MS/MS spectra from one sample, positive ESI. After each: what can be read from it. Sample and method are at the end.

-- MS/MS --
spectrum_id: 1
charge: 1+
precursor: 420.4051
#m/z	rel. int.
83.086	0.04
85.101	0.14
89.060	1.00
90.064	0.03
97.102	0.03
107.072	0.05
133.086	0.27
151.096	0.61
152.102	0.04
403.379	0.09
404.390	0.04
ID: [M+NH4]+ of C24H50O4; a weak lead is 2-[2-(2-octadecoxyethoxy)ethoxy]ethanol, CCCCCCCCCCCCCCCCCCOCCOCCOCCO or something close to it. Likely class: Organooxygen compounds. Estimated probability 0.66. Retention time: 377 s.
Fragment ions: m/z 85.101 C6H13+ | m/z 151.096 C6H15O4+ | m/z 403.379 C24H51O4+
Ranked candidates for C24H50O4 [M+NH4]+: 2-[2-(2-octadecoxyethoxy)ethoxy]ethanol, CCCCCCCCCCCCCCCCCCOCCOCCOCCO: 0.66 | CC(C)CCCCCCCCCCCCCCCOCCOCCOCCO (in silico): 0.03 | none of these: 0.31

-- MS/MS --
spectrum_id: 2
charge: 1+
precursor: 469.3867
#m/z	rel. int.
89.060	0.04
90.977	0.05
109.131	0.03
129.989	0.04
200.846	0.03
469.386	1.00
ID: Ion formula C26H54NaO5+; adduct and structure open. This ion alone may not settle the call. Retention time: 378 s.

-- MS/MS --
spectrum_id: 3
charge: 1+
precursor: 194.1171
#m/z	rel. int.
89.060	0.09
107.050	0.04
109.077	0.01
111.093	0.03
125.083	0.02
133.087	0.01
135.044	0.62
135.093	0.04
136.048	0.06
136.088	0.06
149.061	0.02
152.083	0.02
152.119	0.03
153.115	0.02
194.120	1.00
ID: Formula candidates: C11H16NO2+, score 0.45. Precursor loses C3H9N to 135.044. Small ions: 107.050 C7H7O+, 89.060 C4H9O2+. Retention time: 378 s.

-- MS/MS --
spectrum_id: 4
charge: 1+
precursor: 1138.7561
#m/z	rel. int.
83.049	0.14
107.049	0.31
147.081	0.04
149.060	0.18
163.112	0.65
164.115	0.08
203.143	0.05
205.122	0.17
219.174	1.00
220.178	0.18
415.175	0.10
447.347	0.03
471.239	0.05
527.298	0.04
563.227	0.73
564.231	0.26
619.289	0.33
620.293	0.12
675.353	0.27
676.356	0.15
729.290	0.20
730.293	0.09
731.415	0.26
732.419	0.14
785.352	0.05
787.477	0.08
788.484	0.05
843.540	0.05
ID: Tentative composition C69H104NO12+. Estimated probability 0.55. Retention time: 378 s.
Fragment ions: m/z 83.049 C5H7O+ | m/z 107.049 C7H7O+ | m/z 149.060 C9H9O2+ | m/z 163.112 C11H15O+ | m/z 203.143 C14H19O+ | m/z 205.122 C13H17O2+ | m/z 219.174 C15H23O+ | m/z 415.175 C23H27O7+ | m/z 471.239 C27H35O7+ | m/z 675.353 C40H51O9+ | m/z 729.290 C41H45O12+ | m/z 731.415 C44H59O9+ | m/z 732.419 C44H60O9+• | m/z 785.352 C45H53O12+ | m/z 787.477 C48H67O9+ | m/z 843.540 C52H75O9+
Ranked candidates for C69H100O12 [M+NH4]+: CC(C)(C)c1cc(CCC(=O)OC(OC(=O)CCc2cc(C(C)(C)C)c(O)c(C(C)(C)C)c2)(OC(=O)CCc2cc(C(C)(C)C)c(O)c(C(C)(C)C)c2)OC(=O)CCc2cc(C(C)(C)C)c(O)c(C(C)(C)C)c2)cc(C(C)(C)C)c1O: 0.11 | CC(C)(C)c1cc(CCC(=O)OCC(COC(=O)CCc2cc(C(C)(C)C)c(O)c(C(C)(C)C)c2)(COC(=O)CCc2cc(C(C)(C)C)c(O)c(C(C)(C)C)c2)COC(=O)CCc2cc(C(C)(C)C)c(O)c(C(C)(C)C)c2)ccc1O: 0.09 | none of these: 0.80

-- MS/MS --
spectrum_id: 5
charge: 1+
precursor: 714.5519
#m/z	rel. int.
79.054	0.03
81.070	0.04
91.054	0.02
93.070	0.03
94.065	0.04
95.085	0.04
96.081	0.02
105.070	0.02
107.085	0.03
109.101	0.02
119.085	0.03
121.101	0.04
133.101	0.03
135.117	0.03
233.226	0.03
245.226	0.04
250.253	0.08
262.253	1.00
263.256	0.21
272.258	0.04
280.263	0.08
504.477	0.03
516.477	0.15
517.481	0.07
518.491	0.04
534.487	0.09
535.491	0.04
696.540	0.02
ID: A weak lead: HexCer 34:2;O3, C40H75NO9, [M+H]+. Estimated probability 0.52. Retention time: 380 s.
Fragment ions: m/z 94.065 C6H8N+ | m/z 245.226 C18H29+ | m/z 250.253 C17H32N+ | m/z 262.253 C18H32N+ | m/z 272.258 C16H34NO2+ | m/z 280.263 C18H34NO+ | m/z 516.477 C34H62NO2+ | m/z 518.491 C34H64NO2+ | m/z 534.487 C34H64NO3+

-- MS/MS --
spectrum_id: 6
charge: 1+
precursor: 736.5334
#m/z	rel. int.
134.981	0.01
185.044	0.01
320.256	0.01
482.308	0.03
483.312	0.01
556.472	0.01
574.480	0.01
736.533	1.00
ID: Tentative composition C40H75NNaO9+. Estimated probability 0.68. Retention time: 380 s.
Fragment ions: m/z 185.044 C8H9O5+ | m/z 320.256 C18H35NNaO2+ | m/z 482.308 C24H45NNaO7+ | m/z 556.472 C34H63NNaO3+ | m/z 574.480 C34H65NNaO4+ | m/z 736.533 C40H75NNaO9+ (precursor)

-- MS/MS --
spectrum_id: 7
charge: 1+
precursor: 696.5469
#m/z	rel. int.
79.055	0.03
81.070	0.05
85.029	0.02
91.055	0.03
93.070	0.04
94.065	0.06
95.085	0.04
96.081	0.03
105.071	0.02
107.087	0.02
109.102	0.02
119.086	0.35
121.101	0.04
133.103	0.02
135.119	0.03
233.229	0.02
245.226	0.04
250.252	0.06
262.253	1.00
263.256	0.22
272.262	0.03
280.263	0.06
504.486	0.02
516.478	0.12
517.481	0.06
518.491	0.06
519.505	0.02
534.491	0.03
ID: A weak lead: HexCer 34:3;O2, C40H73NO8, [M+H]+. Estimated probability 0.55. Retention time: 380 s.
Fragment ions: m/z 81.070 C6H9+ | m/z 94.065 C6H8N+ | m/z 95.085 C7H11+ | m/z 119.086 C9H11+ | m/z 121.101 C9H13+ | m/z 245.226 C18H29+ | m/z 250.252 C17H32N+ | m/z 262.253 C18H32N+ | m/z 280.263 C18H34NO+ | m/z 516.478 C34H62NO2+ | m/z 517.481 C31H65O5+ | m/z 518.491 C34H64NO2+

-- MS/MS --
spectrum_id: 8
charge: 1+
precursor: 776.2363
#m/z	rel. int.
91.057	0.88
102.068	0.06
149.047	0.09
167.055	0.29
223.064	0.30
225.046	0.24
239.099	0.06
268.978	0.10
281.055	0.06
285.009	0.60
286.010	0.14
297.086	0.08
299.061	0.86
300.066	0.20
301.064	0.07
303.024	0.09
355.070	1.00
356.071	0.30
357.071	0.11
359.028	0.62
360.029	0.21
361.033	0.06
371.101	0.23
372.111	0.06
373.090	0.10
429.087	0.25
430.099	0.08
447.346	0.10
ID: Reads as siloxane background ion. Estimated probability 0.95. Retention time: 381 s.

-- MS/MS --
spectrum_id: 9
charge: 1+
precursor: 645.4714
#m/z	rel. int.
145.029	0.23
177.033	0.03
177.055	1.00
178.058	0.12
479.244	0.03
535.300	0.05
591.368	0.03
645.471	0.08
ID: Tentative composition C39H65O7+. Estimated probability 0.87. Retention time: 382 s.
Fragment ions: m/z 145.029 C9H5O2+ | m/z 177.055 C10H9O3+ | m/z 645.471 C39H65O7+ (precursor)
Ranked candidates: COc1cc(C=CC(=O)OCCCCCCCCCCCCCCCCCCCCCCCCCC(=O)OCC(O)CO)ccc1O as [M+H-H2O]+: 0.27 | COc1cc(C=CC(=O)OCC2COC(=O)CCCCCCCCCCCCCCCCCCCCCCCCCO2)ccc1O as [M+H]+ (in silico): 0.11 | none of these: 0.62

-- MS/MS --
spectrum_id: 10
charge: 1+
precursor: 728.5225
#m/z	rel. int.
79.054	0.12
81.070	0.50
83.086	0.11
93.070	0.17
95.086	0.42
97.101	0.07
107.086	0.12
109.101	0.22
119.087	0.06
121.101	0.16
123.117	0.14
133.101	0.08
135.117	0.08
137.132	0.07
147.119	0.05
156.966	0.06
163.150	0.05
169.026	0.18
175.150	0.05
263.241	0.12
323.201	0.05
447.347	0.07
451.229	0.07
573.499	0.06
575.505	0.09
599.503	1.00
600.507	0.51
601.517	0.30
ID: [M+NH4]+ of C40H71O8P; probably CCCCCC=CCC=CCCCCCCCC(=O)OCC(COP(=O)(O)OC)OC(=O)CCCCCCCC=CCC=CCCCCC or a near isomer. Estimated probability 0.72. Retention time: 383 s.
Fragment ions: m/z 79.054 C6H7+ | m/z 81.070 C6H9+ | m/z 83.086 C6H11+ | m/z 93.070 C7H9+ | m/z 95.086 C7H11+ | m/z 97.101 C7H13+ | m/z 107.086 C8H11+ | m/z 109.101 C8H13+ | m/z 121.101 C9H13+ | m/z 123.117 C9H15+ | m/z 133.101 C10H13+ | m/z 135.117 C10H15+ | m/z 137.132 C10H17+ | m/z 169.026 C4H10O5P+ | m/z 323.201 C22H27O2+ | m/z 447.347 C28H47O4+ | m/z 573.499 C34H70O4P+ | m/z 575.505 C37H67O4+ | m/z 599.503 C39H67O4+ | m/z 601.517 C39H69O4+
Ranked candidates for C40H71O8P [M+NH4]+: CCCCCC=CCC=CCCCCCCCC(=O)OCC(COP(=O)(O)OC)OC(=O)CCCCCCCC=CCC=CCCCCC: 0.72 | CCC=CCC=CCC=CCCCCCCCCCC(=O)OC(COC(=O)CCCCCCCC=CCCCCCC)COP(=O)(O)OC: 0.03 | none of these: 0.25

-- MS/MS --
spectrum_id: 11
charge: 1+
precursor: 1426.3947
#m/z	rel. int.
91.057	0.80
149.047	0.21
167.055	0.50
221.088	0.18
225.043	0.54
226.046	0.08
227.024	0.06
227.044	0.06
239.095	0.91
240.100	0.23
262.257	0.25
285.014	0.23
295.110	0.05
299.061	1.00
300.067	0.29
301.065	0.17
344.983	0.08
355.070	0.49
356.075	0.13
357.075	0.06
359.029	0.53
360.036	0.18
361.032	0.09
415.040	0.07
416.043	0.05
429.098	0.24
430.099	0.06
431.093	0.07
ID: Reads as siloxane background ion. Estimated probability 0.95. Retention time: 384 s.

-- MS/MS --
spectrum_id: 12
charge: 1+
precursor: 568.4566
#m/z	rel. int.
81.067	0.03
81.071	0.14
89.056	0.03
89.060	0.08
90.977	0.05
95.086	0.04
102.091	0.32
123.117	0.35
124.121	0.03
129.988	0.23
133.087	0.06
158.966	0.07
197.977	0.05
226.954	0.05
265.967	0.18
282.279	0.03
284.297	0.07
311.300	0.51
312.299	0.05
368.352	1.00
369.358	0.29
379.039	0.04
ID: C33H62NO6+; most likely C33H61NO6 as [M+H]+. No structure assigned. Likely class: Fatty Acyls. This scan alone may not settle the call. Estimated probability 0.88. Retention time: 384 s.
Fragment ions: m/z 95.086 C7H11+ | m/z 102.091 C5H12NO+ | m/z 123.117 C9H15+ | m/z 368.352 C23H46NO2+
Ranked candidates for C33H61NO6 [M+H]+: CCCCCCCCCCCCCCCCCC(=O)OCCN1C(C)(C)CC(OC(=O)CCC(=O)O)CC1(C)C (in silico): 0.18 | none of these: 0.82

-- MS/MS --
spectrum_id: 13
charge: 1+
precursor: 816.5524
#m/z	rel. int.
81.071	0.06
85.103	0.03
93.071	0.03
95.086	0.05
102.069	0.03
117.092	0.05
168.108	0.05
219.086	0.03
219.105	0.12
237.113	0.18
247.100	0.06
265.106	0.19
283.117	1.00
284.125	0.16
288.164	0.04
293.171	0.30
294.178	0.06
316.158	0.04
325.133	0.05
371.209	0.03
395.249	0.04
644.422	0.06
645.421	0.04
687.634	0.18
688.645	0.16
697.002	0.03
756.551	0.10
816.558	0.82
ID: Small ions: 95.086 C7H11+, 81.071 C6H9+. Retention time: 384 s.

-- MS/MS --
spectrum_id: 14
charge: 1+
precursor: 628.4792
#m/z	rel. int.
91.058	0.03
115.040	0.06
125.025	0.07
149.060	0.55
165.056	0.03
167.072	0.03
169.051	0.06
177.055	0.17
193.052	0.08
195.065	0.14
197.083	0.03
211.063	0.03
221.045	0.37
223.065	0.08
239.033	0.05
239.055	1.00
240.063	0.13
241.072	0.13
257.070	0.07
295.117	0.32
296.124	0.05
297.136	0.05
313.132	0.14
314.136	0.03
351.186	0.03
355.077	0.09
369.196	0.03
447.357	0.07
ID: Tentative composition C35H66NO8+. Estimated probability 0.64. Retention time: 386 s.
Fragment ions: m/z 115.040 C5H7O3+ | m/z 149.060 C9H9O2+ | m/z 177.055 C10H9O3+ | m/z 195.065 C10H11O4+ | m/z 221.045 C11H9O5+ | m/z 239.055 C11H11O6+ | m/z 240.063 C11H12O6+• | m/z 241.072 C11H13O6+ | m/z 295.117 C15H19O6+

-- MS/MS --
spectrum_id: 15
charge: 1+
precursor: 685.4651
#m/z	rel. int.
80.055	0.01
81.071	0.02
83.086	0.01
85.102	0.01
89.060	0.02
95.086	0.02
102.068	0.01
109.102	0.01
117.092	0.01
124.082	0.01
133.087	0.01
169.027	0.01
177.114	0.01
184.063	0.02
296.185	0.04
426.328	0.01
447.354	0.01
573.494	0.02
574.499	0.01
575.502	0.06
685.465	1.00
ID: Tentative composition C41H65O8+. This ion alone may not settle the call. Retention time: 387 s.

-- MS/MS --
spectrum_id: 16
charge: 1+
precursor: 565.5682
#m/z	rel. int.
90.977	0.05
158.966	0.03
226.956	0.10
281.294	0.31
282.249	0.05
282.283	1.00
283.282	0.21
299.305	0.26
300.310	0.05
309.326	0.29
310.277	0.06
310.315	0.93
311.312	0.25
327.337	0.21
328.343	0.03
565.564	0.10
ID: Ion formula C36H73N2O2+; adduct and structure open. This scan alone may not settle the call. Much of the strong signal is not assigned to this ion. Retention time: 389 s.

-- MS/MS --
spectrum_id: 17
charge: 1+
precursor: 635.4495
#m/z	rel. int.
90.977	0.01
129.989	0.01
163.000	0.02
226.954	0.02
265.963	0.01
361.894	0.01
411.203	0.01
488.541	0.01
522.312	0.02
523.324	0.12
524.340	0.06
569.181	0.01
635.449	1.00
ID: C35H64NaO8+; most likely C35H64O8 as [M+Na]+. No structure assigned. This scan alone may not settle the call. Estimated probability 0.72. Retention time: 390 s.
Fragment ions: m/z 129.989 C4H2O5+• | m/z 163.000 C6H4NaO4+ | m/z 523.324 C27H48NaO8+ | m/z 635.449 C35H64NaO8+ (precursor)

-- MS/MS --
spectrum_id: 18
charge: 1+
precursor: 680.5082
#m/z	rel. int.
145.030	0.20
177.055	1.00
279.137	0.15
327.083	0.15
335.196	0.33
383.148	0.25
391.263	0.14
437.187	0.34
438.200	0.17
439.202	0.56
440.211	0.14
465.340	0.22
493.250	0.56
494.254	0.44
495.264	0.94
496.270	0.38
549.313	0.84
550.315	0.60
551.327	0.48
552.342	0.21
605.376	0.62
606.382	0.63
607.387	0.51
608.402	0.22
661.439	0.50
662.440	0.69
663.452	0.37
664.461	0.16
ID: Tentative composition C39H70NO8+. This scan alone may not settle the call. Much of the strong signal is not assigned to this ion. Retention time: 390 s.

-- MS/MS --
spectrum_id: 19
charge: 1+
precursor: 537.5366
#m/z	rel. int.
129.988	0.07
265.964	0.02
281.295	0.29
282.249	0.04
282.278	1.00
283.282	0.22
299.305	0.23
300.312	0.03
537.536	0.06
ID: [M+H]+ of C34H68N2O2; a weak lead is N-[2-(hexadecanoylamino)ethyl]hexadecanamide, CCCCCCCCCCCCCCCC(=O)NCCNC(=O)CCCCCCCCCCCCCCC or something close to it. Likely class: Fatty Acyls. Estimated probability 0.68. Retention time: 390 s.
Fragment ions: m/z 281.295 C18H37N2+ | m/z 282.278 C18H36NO+ | m/z 299.305 C18H39N2O+ | m/z 537.536 C34H69N2O2+ (precursor)
Ranked candidates for C34H68N2O2 [M+H]+: N-[2-(hexadecanoylamino)ethyl]hexadecanamide, CCCCCCCCCCCCCCCC(=O)NCCNC(=O)CCCCCCCCCCCCCCC: 0.68 | none of these: 0.32

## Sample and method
Species: Zea mays with Bacillus subtilis
Instrument: Q-Exactive
Preparation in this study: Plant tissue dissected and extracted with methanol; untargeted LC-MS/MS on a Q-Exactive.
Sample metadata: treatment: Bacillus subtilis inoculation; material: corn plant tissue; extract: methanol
Data set: Corn-Bacillus Interaction V
Keywords: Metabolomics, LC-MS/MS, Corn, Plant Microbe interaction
